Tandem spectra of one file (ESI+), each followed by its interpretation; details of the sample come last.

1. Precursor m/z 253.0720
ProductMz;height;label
103.0165;4.0;
103.0554;4.3;C8H7+ (C4H6O6 lost)
105.0714;16.5;C8H9+ (C4H4O6 lost)
107.0495;5.9;C7H7O+ (C5H6O5 lost)
108.0609;6.3;
112.9933;4.5;
115.0586;5.3;
116.0588;6.6;
118.0405;4.8;
119.0499;61.0;C8H7O+ (C4H6O5 lost)
121.0267;8.8;C7H5O2+ (C5H8O4 lost)
133.0684;9.6;
135.0452;31.9;C8H7O2+ (C4H6O4 lost)
137.0610;29.6;C8H9O2+ (C4H4O4 lost)
147.0455;100.0;C9H7O2+ (C3H6O4 lost)
147.0513;36.9;
148.0481;21.9;
148.0549;14.0;
149.0316;5.1;
157.0743;13.0;
161.0633;21.5;
162.0667;12.1;
163.0407;6.4;C9H7O3+ (C3H6O3 lost)
163.0846;6.6;
175.0417;19.0;
176.0440;5.8;
189.0561;14.1;C11H9O3+ (CH2O2 + H2O lost)
190.0549;8.4;
Which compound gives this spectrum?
Tentative composition C12H13O6+. Confidence 0.58. Elutes at 145 s.

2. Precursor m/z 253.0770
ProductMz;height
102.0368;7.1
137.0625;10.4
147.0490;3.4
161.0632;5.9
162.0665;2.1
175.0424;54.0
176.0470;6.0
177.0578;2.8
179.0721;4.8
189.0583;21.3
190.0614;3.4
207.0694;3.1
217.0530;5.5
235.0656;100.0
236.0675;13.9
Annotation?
Reads as metal adduct ion. Confidence 0.80. Elutes at 148 s.

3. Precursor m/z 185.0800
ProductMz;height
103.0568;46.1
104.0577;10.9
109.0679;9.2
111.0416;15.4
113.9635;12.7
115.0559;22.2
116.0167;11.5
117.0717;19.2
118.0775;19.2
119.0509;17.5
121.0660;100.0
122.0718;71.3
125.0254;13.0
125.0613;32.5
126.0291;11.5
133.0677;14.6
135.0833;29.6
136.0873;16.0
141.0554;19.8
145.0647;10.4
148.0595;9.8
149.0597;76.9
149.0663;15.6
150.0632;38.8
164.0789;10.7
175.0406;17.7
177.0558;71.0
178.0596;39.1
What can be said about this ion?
Tentative composition C9H13O4+. Much of the strong signal is not assigned to this ion. Elutes at 149 s.

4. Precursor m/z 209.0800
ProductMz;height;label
103.0540;23.4;C8H7+ (C3H6O4 lost)
105.0679;15.4;
106.0419;4.7;
107.0852;17.0;C8H11+ (C3H2O4 lost)
109.0298;4.4;C6H5O2+ (C5H8O2 lost)
109.0646;12.4;C7H9O+ (C4H4O3 lost)
115.0534;55.0;C9H7+ (C2H6O4 lost)
116.0583;7.4;
116.0634;4.5;
117.0702;41.1;C9H9+ (C2H4O4 lost)
119.0473;5.4;C8H7O+ (C3H6O3 lost)
120.0574;5.6;
121.0295;4.9;C7H5O2+ (C4H8O2 lost)
121.0643;55.0;C8H9O+ (C3H4O3 lost)
122.0681;8.5;
135.0801;60.7;C9H11O+ (C2H2O3 lost)
136.0821;7.6;
145.0642;57.7;C10H9O+ (CH2O2 + H2O lost)
146.0697;6.2;
147.0389;5.8;
148.0513;100.0;
149.0586;97.2;C9H9O2+ (C2H4O2 lost)
150.0616;12.8;
161.0562;5.4;
163.0739;33.2;C10H11O2+ (CH2O2 lost)
164.0742;4.1;
173.0573;4.3;
177.0536;6.4;C10H9O3+ (CH4O lost)
Which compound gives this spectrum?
Ion C11H13O4+, likely [M+H]+ of C11H12O4; structure open. Confidence 0.84. Elutes at 174 s.

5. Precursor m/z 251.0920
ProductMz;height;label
102.0332;29.6;
103.0537;40.8;C8H7+ (C5H8O5 lost)
105.0701;17.5;C8H9+ (C5H6O5 lost)
107.0483;9.6;C7H7O+ (C6H8O4 lost)
111.0368;4.6;
115.0542;9.9;C9H7+ (C4H8O5 lost)
117.0683;15.6;C9H9+ (C4H6O5 lost)
119.0474;17.4;C8H7O+ (C5H8O4 lost)
121.0636;51.4;C8H9O+ (C5H6O4 lost)
122.0669;5.9;
131.0477;18.5;C9H7O+ (C4H8O4 lost)
132.0507;5.0;
133.0655;6.7;C9H9O+ (C4H6O4 lost)
135.0791;17.0;C9H11O+ (C4H4O4 lost)
145.0642;7.3;C10H9O+ (C3H6O4 lost)
147.0396;7.3;
147.0461;7.3;
148.0493;25.2;
149.0588;54.2;C9H9O2+ (C4H6O3 lost)
161.0528;4.6;
161.0590;12.0;C10H9O2+ (C3H6O3 lost)
163.0733;13.4;
164.0461;5.8;
165.0504;4.7;
175.0371;22.7;C10H7O3+ (C3H8O2 lost)
177.0535;100.0;C10H9O3+ (C3H6O2 lost)
178.0573;11.5;
191.0676;7.0;
Annotation?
Ion C13H15O5+, likely [M+H]+ of C13H14O5; structure open. Confidence 0.84. Elutes at 175 s.

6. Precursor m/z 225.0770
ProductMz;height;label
105.0711;11.0;C8H9+ (C3H4O5 lost)
123.0826;2.8;
133.0659;20.9;C9H9O+ (C2H4O4 lost)
134.0688;3.0;
137.0608;2.9;
151.0773;24.9;C9H11O2+ (C2H2O3 lost)
152.0794;3.0;
161.0615;66.6;C10H9O2+ (CH2O2 + H2O lost)
162.0647;7.7;
164.0482;13.6;
165.0577;16.9;
177.0560;2.6;
178.0645;15.5;
179.0725;100.0;
180.0760;8.9;
189.0550;2.3;
207.0682;17.7;
208.0705;3.1;
Identity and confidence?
Ion C11H13O5+, likely [M+H]+ of C11H12O5; structure open. Confidence 0.95. Elutes at 177 s.

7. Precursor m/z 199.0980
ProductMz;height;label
102.8590;15.0;
105.0717;36.9;C8H9+ (C2H6O4 lost)
105.8449;9.8;
106.9958;53.9;
107.0862;100.0;C8H11+ (C2H4O4 lost)
109.0641;20.6;C7H9O+ (C3H6O3 lost)
110.0721;10.8;
111.0817;24.8;C7H11O+ (C3H4O3 lost)
115.0525;15.7;C9H7+ (CH8O4 lost)
116.9777;17.3;
125.0254;14.1;
125.0613;29.7;C7H9O2+ (C3H6O2 lost)
125.0969;40.8;C8H13O+ (C2H2O3 lost)
129.0707;14.6;
131.8400;11.8;
139.0055;9.5;
148.0701;16.0;
149.0605;19.6;C9H9O2+ (CH6O2 lost)
151.8850;12.7;
153.0567;15.4;
154.0614;12.7;
156.0868;12.1;
170.0576;11.8;
177.0222;10.5;
177.0543;28.1;
180.7893;9.8;
193.2064;11.1;
194.0557;10.8;
Best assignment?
Tentative composition C10H15O4+. Confidence 0.60. Elutes at 179 s.

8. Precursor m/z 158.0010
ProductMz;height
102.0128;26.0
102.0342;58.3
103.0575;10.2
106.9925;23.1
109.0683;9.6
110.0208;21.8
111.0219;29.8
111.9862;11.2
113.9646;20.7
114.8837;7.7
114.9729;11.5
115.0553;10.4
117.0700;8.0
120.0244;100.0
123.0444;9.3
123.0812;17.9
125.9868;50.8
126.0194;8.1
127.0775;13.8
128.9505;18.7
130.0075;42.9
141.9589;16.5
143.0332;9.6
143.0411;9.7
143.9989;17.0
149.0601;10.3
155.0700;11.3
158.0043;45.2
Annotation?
Reads as calcium adduct ion (CaC6H7ONa+). A better scan would help confirm this. Confidence 0.76. Elutes at 200 s.

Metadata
Organism listed for the study: Fungi
Mass spectrometer: Xevo G2-S QTof
Material: fungal culture extract
Extract: ethyl acetate
Method: Xevo G2-S QTof, C18 reverse phase, ESI positive
Medium: solid medium
Title: Fungi from Brazilian Amazon -.
Accession: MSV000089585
